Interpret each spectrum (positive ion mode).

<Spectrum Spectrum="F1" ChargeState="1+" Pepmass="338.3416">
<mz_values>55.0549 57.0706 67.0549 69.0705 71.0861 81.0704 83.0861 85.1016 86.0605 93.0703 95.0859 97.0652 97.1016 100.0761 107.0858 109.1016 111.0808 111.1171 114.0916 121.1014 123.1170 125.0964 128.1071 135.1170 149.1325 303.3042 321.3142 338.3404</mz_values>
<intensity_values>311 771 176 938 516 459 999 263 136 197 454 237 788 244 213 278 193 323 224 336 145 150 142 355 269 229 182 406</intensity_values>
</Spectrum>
Mass differences fit NH3 to 321.3142, H2O + NH3 to 303.3042. Likely formula C22H43NO ([M+H]+, ion C22H44NO+). RT 11.8 min.

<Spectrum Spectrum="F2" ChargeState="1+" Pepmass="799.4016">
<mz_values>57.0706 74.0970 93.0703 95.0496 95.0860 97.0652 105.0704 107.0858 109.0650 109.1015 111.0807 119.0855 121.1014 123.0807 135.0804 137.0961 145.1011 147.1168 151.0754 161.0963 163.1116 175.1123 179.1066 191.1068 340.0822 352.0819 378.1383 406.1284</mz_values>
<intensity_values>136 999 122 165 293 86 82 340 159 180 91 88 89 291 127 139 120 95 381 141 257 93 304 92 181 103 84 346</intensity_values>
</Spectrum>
Best ion formula, uncertain: C42H59N2O13+. RT 11.6 min.

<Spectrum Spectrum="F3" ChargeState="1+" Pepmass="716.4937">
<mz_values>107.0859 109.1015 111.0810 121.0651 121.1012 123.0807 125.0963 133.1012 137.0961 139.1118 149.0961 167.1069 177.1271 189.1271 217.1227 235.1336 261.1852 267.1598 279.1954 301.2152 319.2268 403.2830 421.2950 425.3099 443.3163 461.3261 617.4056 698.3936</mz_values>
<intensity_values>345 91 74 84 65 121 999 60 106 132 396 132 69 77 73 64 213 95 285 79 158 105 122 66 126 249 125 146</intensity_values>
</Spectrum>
[M+NH4]+ of C38H66O11; a weak lead is CCC1(C2OC(C3OC(CO)(OC)C(C)CC3C)CC2C)CCC(C2(C)CCC3(CC(O)C(C)C(C(C)C(OC)C(C)C(=O)OC)O3)O2)O1 or something close to it. RT 11.5 min.
Candidates for C38H66O11 [M+NH4]+, with the chance of each: 0.11 CCC1(C2OC(C3OC(CO)(OC)C(C)CC3C)CC2C)CCC(C2(C)CCC3(CC(O)C(C)C(C(C)C(OC)C(C)C(=O)OC)O3)O2)O1; 0.04 CCOC1(CO)OC(C2CC(C)C(C3(CC)CCC(C4(C)CCC5(CC(O)C(C)C(C(C)C(OC)C(C)C(=O)O)O5)O4)O3)O2)C(C)CC1C; 0.85 none of these

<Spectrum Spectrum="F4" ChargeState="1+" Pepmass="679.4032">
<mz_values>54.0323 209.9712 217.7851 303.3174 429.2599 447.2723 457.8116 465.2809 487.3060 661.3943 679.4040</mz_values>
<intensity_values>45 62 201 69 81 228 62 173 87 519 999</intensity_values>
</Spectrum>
Mass differences fit H2O to 661.3943. [M+Na]+ of C35H60O11; a weak lead is Monensin B, COC(C(C)C(=O)O)C(C)C1OC2(CCC(C)(C3CCC(C)(C4OC(C5OC(O)(CO)C(C)CC5C)CC4C)O3)O2)CC(O)C1C or something close to it. RT 11.6 min.
Candidates for C35H60O11 [M+Na]+, with the chance of each: 0.36 Monensin B, COC(C(C)C(=O)O)C(C)C1OC2(CCC(C)(C3CCC(C)(C4OC(C5OC(O)(CO)C(C)CC5C)CC4C)O3)O2)CC(O)C1C; 0.64 none of these

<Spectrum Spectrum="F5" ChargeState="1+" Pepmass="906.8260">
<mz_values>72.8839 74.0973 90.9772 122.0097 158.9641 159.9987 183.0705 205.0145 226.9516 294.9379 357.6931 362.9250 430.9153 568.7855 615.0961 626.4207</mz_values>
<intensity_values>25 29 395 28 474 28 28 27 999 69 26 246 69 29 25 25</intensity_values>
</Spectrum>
Reads as salt cluster ion (C13H13O26Na14+). This scan alone may not settle the call. RT 11.8 min.

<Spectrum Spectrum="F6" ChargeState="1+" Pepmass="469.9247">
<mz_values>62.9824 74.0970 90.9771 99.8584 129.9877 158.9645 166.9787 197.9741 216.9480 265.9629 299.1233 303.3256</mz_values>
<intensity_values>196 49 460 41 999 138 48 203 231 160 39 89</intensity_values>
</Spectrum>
Reads as inorganic or metal-containing ion. RT 11.8 min.

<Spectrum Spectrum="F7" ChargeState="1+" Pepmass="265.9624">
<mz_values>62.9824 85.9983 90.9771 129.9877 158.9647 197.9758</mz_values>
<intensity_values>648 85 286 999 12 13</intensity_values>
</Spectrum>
Reads as inorganic or metal-containing ion. RT 11.8 min.

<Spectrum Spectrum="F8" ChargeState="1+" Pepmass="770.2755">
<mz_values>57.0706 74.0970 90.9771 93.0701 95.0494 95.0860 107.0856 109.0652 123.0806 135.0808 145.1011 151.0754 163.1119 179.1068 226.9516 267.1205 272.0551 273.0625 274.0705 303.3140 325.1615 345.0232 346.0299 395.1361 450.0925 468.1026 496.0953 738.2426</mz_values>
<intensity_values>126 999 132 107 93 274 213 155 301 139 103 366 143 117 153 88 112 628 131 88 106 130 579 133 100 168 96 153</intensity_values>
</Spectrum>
Fragments with one fitting formula: 163.1119 C11H15O+, 145.1011 C11H13+, 135.0808 C9H11O+, 123.0806 C8H11O+, 109.0652 C7H9O+, 107.0856 C8H11+, 95.0860 C7H11+, 93.0701 C7H9+. No formula scored well. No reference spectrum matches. RT 11.6 min.

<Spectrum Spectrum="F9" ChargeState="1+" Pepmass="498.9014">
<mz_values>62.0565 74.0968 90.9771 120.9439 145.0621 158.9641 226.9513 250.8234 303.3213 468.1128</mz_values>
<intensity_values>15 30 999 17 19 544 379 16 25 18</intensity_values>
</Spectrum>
Reads as salt cluster ion (C7H3O10F6Na6+). RT 11.7 min.

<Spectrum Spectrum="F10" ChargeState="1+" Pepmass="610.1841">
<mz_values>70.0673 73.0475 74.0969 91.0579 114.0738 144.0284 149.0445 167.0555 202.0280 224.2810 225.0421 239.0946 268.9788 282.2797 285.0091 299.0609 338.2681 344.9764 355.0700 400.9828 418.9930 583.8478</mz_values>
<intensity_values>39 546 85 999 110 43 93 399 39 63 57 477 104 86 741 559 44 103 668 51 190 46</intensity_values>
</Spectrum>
Reads as siloxane background ion. RT 11.7 min.

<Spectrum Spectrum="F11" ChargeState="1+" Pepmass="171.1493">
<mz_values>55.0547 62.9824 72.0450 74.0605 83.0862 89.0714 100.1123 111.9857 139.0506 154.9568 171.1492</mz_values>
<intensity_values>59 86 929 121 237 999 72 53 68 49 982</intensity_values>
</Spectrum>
Fragment formulas: 89.0714 C3H9N2O+, 83.0862 C6H11+, 74.0605 C3H8NO+, 72.0450 C3H6NO+. Likely formula C9H18N2O ([M+H]+, ion C9H19N2O+). RT 11.7 min.
Candidates for C9H18N2O [M+H]+, with the chance of each: 0.15 3-Cyclohexyl-1,1-dimethylurea, CN(C)C(=O)NC1CCCCC1; 0.85 none of these

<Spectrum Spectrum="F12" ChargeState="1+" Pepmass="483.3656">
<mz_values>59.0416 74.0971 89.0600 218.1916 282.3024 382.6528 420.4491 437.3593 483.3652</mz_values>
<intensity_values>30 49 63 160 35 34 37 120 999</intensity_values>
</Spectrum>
Best ion formula, uncertain: C26H52NaO6+. This scan alone may not settle the call. RT 11.7 min.

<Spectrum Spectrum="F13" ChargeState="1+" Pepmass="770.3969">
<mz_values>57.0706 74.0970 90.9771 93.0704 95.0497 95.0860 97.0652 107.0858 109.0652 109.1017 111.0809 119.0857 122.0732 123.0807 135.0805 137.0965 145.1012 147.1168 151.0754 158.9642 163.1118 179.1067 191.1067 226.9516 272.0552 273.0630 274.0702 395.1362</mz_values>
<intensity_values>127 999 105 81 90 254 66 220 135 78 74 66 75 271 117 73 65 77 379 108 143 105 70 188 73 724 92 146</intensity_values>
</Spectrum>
Fragments with one fitting formula: 163.1118 C11H15O+, 151.0754 C9H11O2+, 135.0805 C9H11O+, 123.0807 C8H11O+, 109.0652 C7H9O+, 107.0858 C8H11+, 95.0860 C7H11+, 93.0704 C7H9+. No formula scored well. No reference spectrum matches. RT 11.7 min.

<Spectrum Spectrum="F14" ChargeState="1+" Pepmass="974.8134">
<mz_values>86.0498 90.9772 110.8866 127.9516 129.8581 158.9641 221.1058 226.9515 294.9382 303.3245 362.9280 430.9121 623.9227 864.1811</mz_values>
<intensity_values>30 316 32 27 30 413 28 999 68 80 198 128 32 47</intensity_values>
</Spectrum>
Reads as salt cluster ion (C14H10O24F6Na13+). RT 11.8 min.

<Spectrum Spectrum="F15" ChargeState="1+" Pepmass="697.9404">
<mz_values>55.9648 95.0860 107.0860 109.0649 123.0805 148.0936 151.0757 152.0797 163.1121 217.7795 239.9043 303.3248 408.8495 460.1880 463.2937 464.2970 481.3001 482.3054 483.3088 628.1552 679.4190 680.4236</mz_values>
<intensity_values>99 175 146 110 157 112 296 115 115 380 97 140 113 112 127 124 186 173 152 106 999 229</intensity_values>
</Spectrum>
Fragments with one fitting formula: 163.1121 C11H15O+, 151.0757 C9H11O2+, 123.0805 C8H11O+, 109.0649 C7H9O+, 107.0860 C8H11+, 95.0860 C7H11+. No formula scored well. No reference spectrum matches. RT 11.5 min.

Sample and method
MS platform: Q Exactive HF
Preparation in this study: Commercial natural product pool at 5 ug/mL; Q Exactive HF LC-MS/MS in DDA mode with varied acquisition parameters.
Dose: 5 ug/mL
Material: commercial natural products pool
Method: DDA, Top 7
Dataset: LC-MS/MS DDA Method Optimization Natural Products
